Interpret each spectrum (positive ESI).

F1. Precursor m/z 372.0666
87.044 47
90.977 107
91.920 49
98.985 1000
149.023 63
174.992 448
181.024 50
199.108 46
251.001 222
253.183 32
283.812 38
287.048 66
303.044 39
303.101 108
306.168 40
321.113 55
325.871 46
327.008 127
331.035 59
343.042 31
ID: Neutral losses: C2H7N to 327.008. Ranked ion formulas (unconfirmed): C9H20NNaO11P+ 0.16. Retention 4.2 min.

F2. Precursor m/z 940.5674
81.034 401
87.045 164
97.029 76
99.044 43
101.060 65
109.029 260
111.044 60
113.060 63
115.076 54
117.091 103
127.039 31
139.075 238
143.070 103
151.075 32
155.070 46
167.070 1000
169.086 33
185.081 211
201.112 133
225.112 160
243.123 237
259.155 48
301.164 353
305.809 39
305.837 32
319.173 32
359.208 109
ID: Low-mass fragments fit 101.060 C5H9O2+, 97.029 C5H5O2+, 87.045 C4H7O2+, 81.034 C5H5O+. Retention 4.3 min.

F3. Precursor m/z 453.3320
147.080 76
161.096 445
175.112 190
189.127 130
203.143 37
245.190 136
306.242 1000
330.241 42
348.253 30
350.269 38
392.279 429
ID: Ranked ion formulas (unconfirmed): C25H45N2O5+ 0.63. Assuming C25H45N2O5+: assigned ions: 392.279 C23H38NO4+, 306.242 C19H32NO2+, 245.190 C17H25O+, 189.127 C13H17O+, 175.112 C12H15O+, 161.096 C11H13O+, 147.080 C10H11O+. Retention 4.4 min.

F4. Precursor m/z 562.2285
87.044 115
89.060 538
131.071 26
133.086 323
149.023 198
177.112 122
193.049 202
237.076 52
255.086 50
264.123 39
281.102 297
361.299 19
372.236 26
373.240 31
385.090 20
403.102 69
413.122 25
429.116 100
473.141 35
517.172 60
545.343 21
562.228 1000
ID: Neutral losses: C2H7N to 517.172. Low-mass fragments fit 89.060 C4H9O2+, 87.044 C4H7O2+. Commonly read as 89.060 (polyethylene glycol unit), though other structures fit. Ranked ion formulas (unconfirmed): C28H36NO11+ 0.29. Retention 4.2 min.

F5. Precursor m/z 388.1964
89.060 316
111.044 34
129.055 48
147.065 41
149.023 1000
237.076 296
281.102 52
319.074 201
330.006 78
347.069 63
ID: Likely formula C18H26O8 ([M+NH4]+, ion C18H30NO8+). (p = 0.75). Retention 4.1 min.
Annotated peaks: 149.023 C8H5O3+; 147.065 C6H11O4+; 129.055 C6H9O3+; 89.060 C4H9O2+

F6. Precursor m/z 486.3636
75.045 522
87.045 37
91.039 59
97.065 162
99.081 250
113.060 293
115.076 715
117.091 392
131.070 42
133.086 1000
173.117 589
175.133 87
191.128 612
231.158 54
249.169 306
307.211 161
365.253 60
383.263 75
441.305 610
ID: Tentative composition C23H52NO9+. (p = 0.65). Retention 4.4 min.
Annotated peaks: 441.305 C21H45O9+ (C2H7N lost); 383.263 C18H39O8+ (C5H13NO lost); 249.169 C12H25O5+; 231.158 C12H23O4+; 191.128 C9H19O4+; 175.133 C9H19O3+; 173.117 C9H17O3+; 133.086 C6H13O3+; 131.070 C6H11O3+; 117.091 C6H13O2+; 115.076 C6H11O2+; 113.060 C6H9O2+; 99.081 C6H11O+; 97.065 C6H9O+; 91.039 C3H7O3+; 75.045 C3H7O2+

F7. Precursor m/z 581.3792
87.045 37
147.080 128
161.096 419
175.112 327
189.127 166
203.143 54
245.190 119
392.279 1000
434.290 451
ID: Ranked ion formulas (unconfirmed): C31H53N2O8+ 0.13. Retention 4.3 min.

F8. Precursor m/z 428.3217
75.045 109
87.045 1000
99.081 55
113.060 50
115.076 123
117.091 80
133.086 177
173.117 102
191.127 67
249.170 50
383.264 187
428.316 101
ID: Neutral losses: C2H7N to 383.264. Low-mass fragments fit 117.091 C6H13O2+, 99.081 C6H11O+, 87.045 C4H7O2+, 75.045 C3H7O2+. Ranked ion formulas (unconfirmed): C24H46NO3S+ 0.09. Retention 4.2 min.

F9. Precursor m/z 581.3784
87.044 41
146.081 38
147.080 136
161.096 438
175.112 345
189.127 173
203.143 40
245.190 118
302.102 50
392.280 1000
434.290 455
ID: Ranked ion formulas (unconfirmed): C31H53N2O8+ 0.10. Retention 4.5 min.

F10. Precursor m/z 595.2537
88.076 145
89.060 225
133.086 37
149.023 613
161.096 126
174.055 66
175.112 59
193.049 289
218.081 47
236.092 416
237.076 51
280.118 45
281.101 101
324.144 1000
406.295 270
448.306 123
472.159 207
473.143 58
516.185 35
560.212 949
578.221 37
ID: Low-mass fragments fit 89.060 C4H9O2+, 88.076 C4H10NO+. Commonly read as 89.060 (polyethylene glycol unit), though other structures fit. Retention 4.4 min.

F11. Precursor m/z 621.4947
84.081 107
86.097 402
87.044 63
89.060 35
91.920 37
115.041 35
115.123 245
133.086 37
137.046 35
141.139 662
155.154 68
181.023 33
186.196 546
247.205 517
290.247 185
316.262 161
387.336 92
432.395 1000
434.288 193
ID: Low-mass fragments fit 155.154 C9H19N2+, 141.139 C8H17N2+, 115.123 C6H15N2+, 87.044 C4H7O2+, 86.097 C5H12N+, 84.081 C5H10N+. Commonly read as 86.097 (leucine or isoleucine immonium), though other structures fit. Retention 4.2 min.

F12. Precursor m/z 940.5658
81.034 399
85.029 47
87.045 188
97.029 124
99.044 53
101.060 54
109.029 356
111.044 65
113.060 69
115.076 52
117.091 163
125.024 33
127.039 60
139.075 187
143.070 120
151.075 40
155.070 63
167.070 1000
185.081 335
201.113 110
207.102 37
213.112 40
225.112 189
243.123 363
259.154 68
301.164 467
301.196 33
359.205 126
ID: Low-mass fragments fit 111.044 C6H7O2+, 101.060 C5H9O2+, 97.029 C5H5O2+, 87.045 C4H7O2+, 81.034 C5H5O+. Retention 4.4 min.

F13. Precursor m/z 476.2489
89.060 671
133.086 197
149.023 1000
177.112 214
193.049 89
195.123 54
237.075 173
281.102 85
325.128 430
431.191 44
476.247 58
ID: Likely formula C22H34O10 ([M+NH4]+, ion C22H38NO10+). (p = 0.85). Retention 4.1 min.
Ranked candidates for C22H34O10 [M+NH4]+: CCOCCOCCOCCOC(=O)c1ccccc1C(=O)OCCOCCOCCO (in silico) 0.07; CCOCCOCCOC(=O)c1ccccc1C(=O)OCCOCCOCCOCCO (in silico) 0.05; none of these 0.88
Annotated peaks: 476.247 C22H38NO10+ precursor; 431.191 C20H31O10+ (C2H7N lost); 237.075 C12H13O5+; 195.123 C8H19O5+; 193.049 C10H9O4+; 177.112 C8H17O4+; 149.023 C8H5O3+; 133.086 C6H13O3+; 89.060 C4H9O2+

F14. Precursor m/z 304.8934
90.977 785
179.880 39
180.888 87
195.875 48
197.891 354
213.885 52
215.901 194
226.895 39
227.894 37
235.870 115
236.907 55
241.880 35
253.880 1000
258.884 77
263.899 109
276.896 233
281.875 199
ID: Reads as inorganic or metal-containing ion. (p = 0.80). Retention 4.4 min.

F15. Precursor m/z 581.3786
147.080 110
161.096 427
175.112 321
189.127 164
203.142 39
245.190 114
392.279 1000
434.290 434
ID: Ranked ion formulas (unconfirmed): C31H53N2O8+ 0.10. Retention 4.4 min.

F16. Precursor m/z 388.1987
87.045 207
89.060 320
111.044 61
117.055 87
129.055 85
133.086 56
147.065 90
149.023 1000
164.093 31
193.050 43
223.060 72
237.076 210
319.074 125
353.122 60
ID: Likely formula C18H26O8 ([M+NH4]+, ion C18H30NO8+). (p = 0.73). Retention 4.2 min.
Annotated peaks: 193.050 C10H9O4+ (C8H21NO4 lost); 149.023 C8H5O3+; 147.065 C6H11O4+; 133.086 C6H13O3+; 129.055 C6H9O3+; 117.055 C5H9O3+; 111.044 C6H7O2+; 89.060 C4H9O2+; 87.045 C4H7O2+

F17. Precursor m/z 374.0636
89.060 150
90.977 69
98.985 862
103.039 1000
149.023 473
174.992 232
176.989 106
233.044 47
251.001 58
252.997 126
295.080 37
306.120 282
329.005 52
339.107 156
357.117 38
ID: Ranked ion formulas (unconfirmed): C14H17NO9P+ 0.60. Assuming C14H17NO9P+: main product ions: 329.005 C12H10O9P+, 233.044 C12H9O5+, 149.023 C8H5O3+, 103.039 C4H7O3+, 98.985 H4O4P+, 89.060 C4H9O2+. Retention 4.1 min.

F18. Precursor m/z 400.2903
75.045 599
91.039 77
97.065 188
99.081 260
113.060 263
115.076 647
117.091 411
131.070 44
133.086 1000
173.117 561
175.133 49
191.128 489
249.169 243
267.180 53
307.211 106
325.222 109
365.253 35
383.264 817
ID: Likely formula C18H38O8 ([M+NH4]+, ion C18H42NO8+). (p = 0.90). Retention 4.1 min.
Annotated peaks: 383.264 C18H39O8+ (NH3 lost); 325.222 C15H33O7+ (C3H9NO lost); 307.211 C15H31O6+ (C3H11NO2 lost); 267.180 C12H27O6+ (C6H15NO2 lost); 191.128 C9H19O4+; 175.133 C9H19O3+; 173.117 C9H17O3+; 133.086 C6H13O3+; 131.070 C6H11O3+; 117.091 C6H13O2+; 115.076 C6H11O2+; 113.060 C6H9O2+; 99.081 C6H11O+; 97.065 C6H9O+; 91.039 C3H7O3+; 75.045 C3H7O2+

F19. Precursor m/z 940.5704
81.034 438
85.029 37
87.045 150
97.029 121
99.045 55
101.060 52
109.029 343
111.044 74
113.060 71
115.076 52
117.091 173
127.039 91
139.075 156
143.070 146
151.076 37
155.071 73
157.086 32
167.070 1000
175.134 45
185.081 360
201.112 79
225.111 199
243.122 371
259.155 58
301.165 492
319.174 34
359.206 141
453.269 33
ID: Low-mass fragments fit 155.071 C8H11O3+, 115.076 C6H11O2+, 113.060 C6H9O2+, 111.044 C6H7O2+, 101.060 C5H9O2+, 99.045 C5H7O2+, 97.029 C5H5O2+, 87.045 C4H7O2+, 81.034 C5H5O+. Retention 4.4 min.

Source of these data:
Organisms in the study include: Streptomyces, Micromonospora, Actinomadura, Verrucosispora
Acquired on: Q Exactive
Run details: time: 7 days; medium: medium A1; method: Q Exactive, C18, positive mode; extract: ethyl acetate; material: bacterial culture crude extract; strain: PTE-015
Study: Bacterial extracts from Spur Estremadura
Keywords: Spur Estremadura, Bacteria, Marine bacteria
